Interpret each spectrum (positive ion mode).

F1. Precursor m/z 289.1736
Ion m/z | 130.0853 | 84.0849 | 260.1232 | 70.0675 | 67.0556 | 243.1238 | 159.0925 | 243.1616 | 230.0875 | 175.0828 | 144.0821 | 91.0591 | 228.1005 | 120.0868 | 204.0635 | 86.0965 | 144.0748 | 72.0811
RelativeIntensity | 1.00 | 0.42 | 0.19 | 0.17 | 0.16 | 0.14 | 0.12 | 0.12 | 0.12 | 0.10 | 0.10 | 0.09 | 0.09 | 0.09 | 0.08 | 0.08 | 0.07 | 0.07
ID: By mass alone: 86.0965 C5H12N+, 72.0811 C4H10N+. Formula: undetermined. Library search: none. Retention time: 11.4 min.

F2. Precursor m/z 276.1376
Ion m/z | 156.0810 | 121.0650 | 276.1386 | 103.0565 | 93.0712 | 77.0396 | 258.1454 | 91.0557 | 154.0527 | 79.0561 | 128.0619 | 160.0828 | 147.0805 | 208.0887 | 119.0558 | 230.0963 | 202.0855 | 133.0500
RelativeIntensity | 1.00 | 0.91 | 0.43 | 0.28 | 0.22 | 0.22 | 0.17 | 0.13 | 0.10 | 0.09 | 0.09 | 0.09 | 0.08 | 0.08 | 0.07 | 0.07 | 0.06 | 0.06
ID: By mass alone: 156.0810 C11H10N+, 77.0396 C6H5+. Formula: undetermined. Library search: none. Retention time: 11.3 min.

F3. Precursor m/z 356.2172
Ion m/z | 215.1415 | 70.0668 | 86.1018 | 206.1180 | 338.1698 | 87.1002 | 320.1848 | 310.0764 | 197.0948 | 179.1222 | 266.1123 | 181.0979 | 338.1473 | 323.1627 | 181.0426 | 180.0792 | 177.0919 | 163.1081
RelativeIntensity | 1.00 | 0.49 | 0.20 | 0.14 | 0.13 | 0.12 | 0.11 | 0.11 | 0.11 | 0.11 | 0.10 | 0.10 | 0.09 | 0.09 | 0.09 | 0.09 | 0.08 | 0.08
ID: Ion formula probably C17H30N3O5+. This ion alone may not settle the call. Retention time: 11.4 min.

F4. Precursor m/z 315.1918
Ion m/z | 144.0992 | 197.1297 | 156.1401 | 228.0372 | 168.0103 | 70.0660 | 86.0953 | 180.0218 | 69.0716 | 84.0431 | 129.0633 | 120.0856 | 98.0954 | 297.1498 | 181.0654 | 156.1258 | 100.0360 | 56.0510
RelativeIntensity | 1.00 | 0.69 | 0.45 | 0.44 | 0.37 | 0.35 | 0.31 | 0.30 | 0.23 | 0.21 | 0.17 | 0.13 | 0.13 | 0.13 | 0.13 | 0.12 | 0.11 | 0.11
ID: Ion formula probably C15H27N2O5+. A better scan would help confirm this. Retention time: 11.4 min.

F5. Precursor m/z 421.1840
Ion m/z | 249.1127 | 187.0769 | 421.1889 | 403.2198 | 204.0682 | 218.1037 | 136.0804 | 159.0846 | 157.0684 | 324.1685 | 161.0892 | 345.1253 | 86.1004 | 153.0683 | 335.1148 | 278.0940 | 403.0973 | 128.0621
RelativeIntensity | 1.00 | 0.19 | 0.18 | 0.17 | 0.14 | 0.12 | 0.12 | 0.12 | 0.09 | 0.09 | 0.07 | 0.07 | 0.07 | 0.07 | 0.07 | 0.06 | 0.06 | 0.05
assignment | C14H17O4+ | - | C22H29O8+ precursor | - | - | - | - | - | - | - | - | - | - | - | C17H19O7+ | - | - | -
ID: Ion formula probably C22H29O8+. Estimated probability 0.57. Retention time: 11.3 min.
Ranked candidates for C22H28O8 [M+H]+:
  Lyoniresinol, COc1cc(C2c3c(cc(OC)c(O)c3OC)CC(CO)C2CO)cc(OC)c1O 0.31
  COc1cc(C2c3c(cc(O)c(O)c3OC)CC(CO)C2CO)cc(OC)c1OC 0.03
  other 0.66

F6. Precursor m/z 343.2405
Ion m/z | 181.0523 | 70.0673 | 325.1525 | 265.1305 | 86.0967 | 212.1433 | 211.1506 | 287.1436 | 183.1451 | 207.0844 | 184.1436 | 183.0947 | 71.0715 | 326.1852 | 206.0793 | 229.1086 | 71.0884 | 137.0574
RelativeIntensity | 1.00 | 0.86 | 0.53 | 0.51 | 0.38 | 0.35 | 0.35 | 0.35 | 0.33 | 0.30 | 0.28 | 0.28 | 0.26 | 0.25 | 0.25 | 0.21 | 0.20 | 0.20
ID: By mass alone: 86.0967 C5H12N+. Often a marker: 86.0967 (leucine or isoleucine immonium); isomers are possible. Formula: undetermined. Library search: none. Retention time: 11.3 min.

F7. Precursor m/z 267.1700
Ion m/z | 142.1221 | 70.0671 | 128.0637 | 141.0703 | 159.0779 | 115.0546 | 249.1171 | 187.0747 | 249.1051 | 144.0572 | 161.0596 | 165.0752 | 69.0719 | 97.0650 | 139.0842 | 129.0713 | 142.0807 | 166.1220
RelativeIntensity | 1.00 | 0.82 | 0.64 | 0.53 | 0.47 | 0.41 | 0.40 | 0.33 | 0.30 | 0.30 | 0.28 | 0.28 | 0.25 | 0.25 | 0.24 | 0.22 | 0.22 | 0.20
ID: Ion formula probably C14H23N2O3+. This spectrum alone may not be enough to confirm it. Some main peaks are unassigned, so the spectrum may be mixed. Retention time: 11.3 min.

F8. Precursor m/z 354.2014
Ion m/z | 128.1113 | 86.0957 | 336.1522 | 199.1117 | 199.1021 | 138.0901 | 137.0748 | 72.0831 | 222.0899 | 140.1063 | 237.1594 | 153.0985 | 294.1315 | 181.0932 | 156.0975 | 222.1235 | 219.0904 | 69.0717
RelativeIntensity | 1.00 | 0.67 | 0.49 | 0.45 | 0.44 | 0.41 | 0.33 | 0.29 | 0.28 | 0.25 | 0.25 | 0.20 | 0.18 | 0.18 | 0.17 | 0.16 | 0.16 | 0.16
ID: Ion formula probably C17H28N3O5+. Retention time: 11.3 min.

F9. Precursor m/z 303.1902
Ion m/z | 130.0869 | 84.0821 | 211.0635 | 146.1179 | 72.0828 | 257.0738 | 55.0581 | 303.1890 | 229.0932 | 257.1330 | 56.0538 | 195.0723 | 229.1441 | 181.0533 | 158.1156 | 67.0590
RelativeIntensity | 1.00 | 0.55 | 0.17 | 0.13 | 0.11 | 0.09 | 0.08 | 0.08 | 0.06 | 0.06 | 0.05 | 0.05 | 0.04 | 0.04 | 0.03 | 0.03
assignment | C6H12NO2+ | - | - | C7H16NO2+ | - | - | - | C14H27N2O5+ precursor | - | - | - | - | C12H21O4+ | - | - | -
ID: C14H27N2O5+; most likely C14H26N2O5 as [M+H]+. No structure assigned. A better scan would help confirm this. Estimated probability 0.77. Retention time: 11.4 min.

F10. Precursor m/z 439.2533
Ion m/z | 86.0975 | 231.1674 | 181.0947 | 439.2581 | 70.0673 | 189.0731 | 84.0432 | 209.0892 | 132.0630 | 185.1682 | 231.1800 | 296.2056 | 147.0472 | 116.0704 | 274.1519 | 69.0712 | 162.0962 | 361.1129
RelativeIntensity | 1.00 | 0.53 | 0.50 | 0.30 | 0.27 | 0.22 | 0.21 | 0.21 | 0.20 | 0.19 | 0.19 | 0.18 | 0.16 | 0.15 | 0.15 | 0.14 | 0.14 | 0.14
assignment | C5H12N+ | - | - | C21H35N4O6+ precursor | - | - | - | C5H13N4O5+ | - | - | - | - | - | C5H10NO2+ | - | - | - | -
ID: Ion formula probably C21H35N4O6+. This ion alone may not settle the call. Estimated probability 0.85. Retention time: 11.4 min.

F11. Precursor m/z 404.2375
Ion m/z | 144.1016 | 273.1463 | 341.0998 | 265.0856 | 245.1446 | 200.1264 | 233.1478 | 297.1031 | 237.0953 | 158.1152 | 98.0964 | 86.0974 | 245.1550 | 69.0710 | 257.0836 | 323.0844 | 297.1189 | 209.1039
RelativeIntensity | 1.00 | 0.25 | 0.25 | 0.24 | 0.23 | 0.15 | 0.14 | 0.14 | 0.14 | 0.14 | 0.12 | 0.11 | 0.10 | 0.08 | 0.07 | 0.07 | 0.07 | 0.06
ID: By mass alone: 98.0964 C6H12N+, 86.0974 C5H12N+, 69.0710 C5H9+. Formula: undetermined. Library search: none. Retention time: 11.4 min.

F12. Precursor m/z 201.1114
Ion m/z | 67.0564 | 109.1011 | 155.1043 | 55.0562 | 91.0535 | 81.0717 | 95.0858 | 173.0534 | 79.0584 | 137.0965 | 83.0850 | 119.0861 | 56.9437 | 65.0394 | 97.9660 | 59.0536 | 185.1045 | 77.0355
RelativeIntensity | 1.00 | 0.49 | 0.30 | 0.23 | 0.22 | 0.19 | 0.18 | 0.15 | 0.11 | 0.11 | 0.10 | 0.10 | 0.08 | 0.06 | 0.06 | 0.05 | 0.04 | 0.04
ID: Ion formula C10H17O4+; adduct and structure open. A better scan would help confirm this. Some main peaks are unassigned, so the spectrum may be mixed. Retention time: 11.4 min.

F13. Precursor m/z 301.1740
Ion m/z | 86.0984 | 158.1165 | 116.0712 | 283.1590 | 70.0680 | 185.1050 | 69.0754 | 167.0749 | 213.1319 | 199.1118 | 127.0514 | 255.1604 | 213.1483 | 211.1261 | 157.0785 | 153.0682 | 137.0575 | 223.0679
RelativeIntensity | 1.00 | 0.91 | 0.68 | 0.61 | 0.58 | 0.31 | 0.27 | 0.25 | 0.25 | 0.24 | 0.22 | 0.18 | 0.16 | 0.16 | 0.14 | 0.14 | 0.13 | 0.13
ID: Ion formula probably C14H25N2O5+. A better scan would help confirm this. Retention time: 11.4 min.

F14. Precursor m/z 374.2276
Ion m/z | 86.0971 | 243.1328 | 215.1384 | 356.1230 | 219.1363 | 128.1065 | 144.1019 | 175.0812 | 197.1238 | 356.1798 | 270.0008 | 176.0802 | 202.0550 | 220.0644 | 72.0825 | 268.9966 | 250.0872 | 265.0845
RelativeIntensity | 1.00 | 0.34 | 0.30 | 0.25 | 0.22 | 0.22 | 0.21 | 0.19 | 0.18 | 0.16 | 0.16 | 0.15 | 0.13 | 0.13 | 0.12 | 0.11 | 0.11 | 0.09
assignment | C5H12N+ | C11H19N2O4+ | C10H19N2O3+ | - | - | C7H14NO+ | C7H14NO2+ | - | - | - | - | - | - | - | - | - | - | -
ID: Ion formula probably C17H32N3O6+. Estimated probability 0.81. Retention time: 11.3 min.
Ranked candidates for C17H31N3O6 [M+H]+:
  Leu-Glu-Ile, CCC(C)C(NC(=O)C(CCC(=O)O)NC(=O)C(N)CC(C)C)C(=O)O 0.13
  Leu-Glu-Leu, CC(C)CC(N)C(=O)NC(CCC(=O)O)C(=O)NC(CC(C)C)C(=O)O 0.13
  Ile-Glu-Ile, CCC(C)C(N)C(=O)NC(CCC(=O)O)C(=O)NC(C(=O)O)C(C)CC 0.11
  Ile-Glu-Leu, CCC(C)C(N)C(=O)NC(CCC(=O)O)C(=O)NC(CC(C)C)C(=O)O 0.10
  other 0.53

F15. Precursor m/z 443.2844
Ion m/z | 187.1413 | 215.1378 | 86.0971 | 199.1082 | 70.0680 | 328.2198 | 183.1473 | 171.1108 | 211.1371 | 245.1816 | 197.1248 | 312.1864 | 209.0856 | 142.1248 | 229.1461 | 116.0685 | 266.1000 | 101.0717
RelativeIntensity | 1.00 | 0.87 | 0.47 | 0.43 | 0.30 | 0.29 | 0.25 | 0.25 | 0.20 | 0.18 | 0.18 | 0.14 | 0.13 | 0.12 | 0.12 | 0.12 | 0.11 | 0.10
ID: By mass alone: 101.0717 C4H9N2O+, 86.0971 C5H12N+. Often a marker: 86.0971 (leucine or isoleucine immonium); isomers are possible. Formula: undetermined. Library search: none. Retention time: 11.4 min.

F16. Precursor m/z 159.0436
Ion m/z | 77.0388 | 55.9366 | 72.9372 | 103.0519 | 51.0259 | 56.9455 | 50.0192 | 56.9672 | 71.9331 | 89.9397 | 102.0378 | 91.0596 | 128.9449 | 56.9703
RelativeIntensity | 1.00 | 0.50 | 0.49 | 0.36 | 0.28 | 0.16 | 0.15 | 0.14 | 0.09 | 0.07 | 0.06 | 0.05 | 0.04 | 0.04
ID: Ion formula probably C10H7O2+. Some main peaks are unassigned, so the spectrum may be mixed. Retention time: 11.3 min.

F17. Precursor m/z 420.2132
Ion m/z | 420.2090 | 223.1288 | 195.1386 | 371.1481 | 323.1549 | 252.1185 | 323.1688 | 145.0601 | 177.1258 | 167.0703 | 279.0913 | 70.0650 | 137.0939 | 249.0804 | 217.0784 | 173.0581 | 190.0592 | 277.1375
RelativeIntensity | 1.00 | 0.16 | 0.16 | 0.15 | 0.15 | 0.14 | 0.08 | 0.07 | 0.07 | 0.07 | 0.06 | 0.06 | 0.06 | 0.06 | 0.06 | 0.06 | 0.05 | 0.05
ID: By mass alone: 145.0601 C5H9N2O3+, 70.0650 C4H8N+. Often a marker: 70.0650 (proline immonium); isomers are possible. Formula: undetermined. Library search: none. Retention time: 11.3 min.

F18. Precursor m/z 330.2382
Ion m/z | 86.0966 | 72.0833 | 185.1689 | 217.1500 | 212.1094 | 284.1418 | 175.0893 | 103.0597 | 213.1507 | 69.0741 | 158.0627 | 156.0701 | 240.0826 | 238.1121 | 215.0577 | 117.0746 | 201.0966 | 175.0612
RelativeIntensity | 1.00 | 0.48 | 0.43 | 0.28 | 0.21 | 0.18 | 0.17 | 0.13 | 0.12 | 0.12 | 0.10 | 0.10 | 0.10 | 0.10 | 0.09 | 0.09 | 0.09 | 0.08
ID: Ion formula probably C16H32N3O4+. Some main peaks are unassigned, so the spectrum may be mixed. Retention time: 11.3 min.

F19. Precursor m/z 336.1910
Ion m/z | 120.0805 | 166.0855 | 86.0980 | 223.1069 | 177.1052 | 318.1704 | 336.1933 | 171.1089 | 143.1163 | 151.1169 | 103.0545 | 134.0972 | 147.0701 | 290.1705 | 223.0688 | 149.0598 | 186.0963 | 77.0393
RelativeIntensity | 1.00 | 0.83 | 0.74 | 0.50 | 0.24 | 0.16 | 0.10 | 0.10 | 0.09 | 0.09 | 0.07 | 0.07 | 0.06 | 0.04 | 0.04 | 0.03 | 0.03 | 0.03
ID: By mass alone: 134.0972 C9H12N+, 120.0805 C8H10N+, 103.0545 C8H7+. Often a marker: 120.0805 (phenylalanine immonium); isomers are possible. Formula: undetermined. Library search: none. Retention time: 11.4 min.

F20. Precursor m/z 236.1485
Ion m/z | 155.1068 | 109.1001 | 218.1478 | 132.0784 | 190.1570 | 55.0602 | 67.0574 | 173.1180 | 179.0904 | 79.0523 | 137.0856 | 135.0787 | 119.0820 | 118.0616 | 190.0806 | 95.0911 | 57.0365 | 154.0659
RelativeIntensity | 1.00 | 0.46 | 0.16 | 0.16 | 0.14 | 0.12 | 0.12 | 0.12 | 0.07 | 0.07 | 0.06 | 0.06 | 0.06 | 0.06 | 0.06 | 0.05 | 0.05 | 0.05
assignment | C9H15O2+ | - | - | - | - | - | - | C9H17O3+ | C7H15O5+ | - | - | - | - | - | - | - | - | -
ID: Ion formula probably C10H22NO5+. Estimated probability 0.63. Retention time: 11.4 min.

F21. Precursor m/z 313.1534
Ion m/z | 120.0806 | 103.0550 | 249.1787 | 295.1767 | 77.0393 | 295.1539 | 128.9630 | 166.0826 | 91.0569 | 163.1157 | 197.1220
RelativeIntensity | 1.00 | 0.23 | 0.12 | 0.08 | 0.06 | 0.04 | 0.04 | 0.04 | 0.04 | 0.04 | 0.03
assignment | C8H10N+ | C8H7+ | - | - | C6H5+ | - | - | - | - | - | -
ID: Ion formula probably C18H21N2O3+. This ion alone may not settle the call. Estimated probability 0.65. Retention time: 11.4 min.

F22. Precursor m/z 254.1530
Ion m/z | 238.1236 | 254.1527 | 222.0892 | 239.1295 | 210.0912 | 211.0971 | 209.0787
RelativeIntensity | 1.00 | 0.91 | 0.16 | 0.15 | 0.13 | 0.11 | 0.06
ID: Candidate ion formulas, none certain: C17H20NO+, score 0.94. The first would be C17H19NO as [M+H]+. If C17H20NO+: fragment formulas: 238.1236 C16H16NO+, 210.0912 C14H12NO+. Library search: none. Retention time: 11.3 min.

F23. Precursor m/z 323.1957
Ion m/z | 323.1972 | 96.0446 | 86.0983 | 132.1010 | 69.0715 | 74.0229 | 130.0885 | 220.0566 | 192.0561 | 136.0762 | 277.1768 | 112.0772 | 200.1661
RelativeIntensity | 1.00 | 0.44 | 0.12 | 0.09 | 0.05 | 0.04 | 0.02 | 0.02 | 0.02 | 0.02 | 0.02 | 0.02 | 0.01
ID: Candidate ion formulas, none certain: C17H27N2O4+, score 0.79. The first would be C17H26N2O4 as [M+H]+. If C17H27N2O4+: assigned ions: 132.1010 C6H14NO2+, 96.0446 C5H6NO+, 74.0229 C2H4NO2+. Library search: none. Retention time: 11.4 min.

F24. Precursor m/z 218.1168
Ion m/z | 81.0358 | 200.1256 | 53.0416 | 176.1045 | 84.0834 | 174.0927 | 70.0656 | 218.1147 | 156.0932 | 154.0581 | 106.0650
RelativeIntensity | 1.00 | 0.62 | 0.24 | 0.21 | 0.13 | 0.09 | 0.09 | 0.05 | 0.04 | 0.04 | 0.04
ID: Ion formula probably C13H16NO2+. Some main peaks are unassigned, so the spectrum may be mixed. Retention time: 11.4 min.

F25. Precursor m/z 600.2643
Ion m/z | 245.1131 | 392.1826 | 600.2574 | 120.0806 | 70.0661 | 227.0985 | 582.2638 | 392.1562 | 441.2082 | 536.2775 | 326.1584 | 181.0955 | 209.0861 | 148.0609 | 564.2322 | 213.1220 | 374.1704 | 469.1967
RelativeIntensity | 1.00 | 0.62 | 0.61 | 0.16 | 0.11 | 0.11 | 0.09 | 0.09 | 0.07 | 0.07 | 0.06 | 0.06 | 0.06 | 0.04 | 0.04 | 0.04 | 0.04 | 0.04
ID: By mass alone: 120.0806 C8H10N+, 70.0661 C4H8N+. Often a marker: 120.0806 (phenylalanine immonium); isomers are possible. Formula: undetermined. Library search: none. Retention time: 11.3 min.

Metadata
Source given for the study: vinegar
Acquired on: Agilent 5977B,  TripleTOF5600
Material: commercial vinegar
Project: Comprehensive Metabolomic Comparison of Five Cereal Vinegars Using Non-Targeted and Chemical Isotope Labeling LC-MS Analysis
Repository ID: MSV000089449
